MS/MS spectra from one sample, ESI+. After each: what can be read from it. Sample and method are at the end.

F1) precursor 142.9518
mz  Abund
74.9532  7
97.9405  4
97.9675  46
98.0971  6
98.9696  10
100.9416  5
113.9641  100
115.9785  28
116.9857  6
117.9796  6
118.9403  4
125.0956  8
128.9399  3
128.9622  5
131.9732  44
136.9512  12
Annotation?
Reads as inorganic or metal-containing ion. Estimated probability 0.80. Eluted at 720 s.

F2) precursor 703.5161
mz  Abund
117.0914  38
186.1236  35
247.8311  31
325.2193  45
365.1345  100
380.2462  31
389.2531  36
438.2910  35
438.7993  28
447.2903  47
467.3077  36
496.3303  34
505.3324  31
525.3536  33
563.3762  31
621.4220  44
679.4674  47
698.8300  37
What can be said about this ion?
Low-mass fragments fit 117.0914 C6H13O2+. No formula scored well. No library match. Eluted at 633 s.

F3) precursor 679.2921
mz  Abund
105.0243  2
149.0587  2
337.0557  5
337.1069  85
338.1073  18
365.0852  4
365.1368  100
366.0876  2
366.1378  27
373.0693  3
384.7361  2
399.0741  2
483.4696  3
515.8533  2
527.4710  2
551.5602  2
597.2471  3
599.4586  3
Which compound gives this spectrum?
Tentative formulas, best first: C29H47N2O16+ 0.67. The first would be C29H43NO16 as [M+NH4]+. If C29H47N2O16+: main product ions: 365.1368 C22H21O5+, 337.1069 C20H17O5+, 337.0557 C15H13O9+. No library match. Eluted at 765 s.

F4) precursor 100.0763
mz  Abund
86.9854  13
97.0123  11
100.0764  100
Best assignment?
Ion formula probably C5H10NO+. A better scan would help confirm this. Eluted at 688 s.

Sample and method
Organism: Homo sapiens
Instrument: maXis
Material: feces
Project: Danone fermentation study
MassIVE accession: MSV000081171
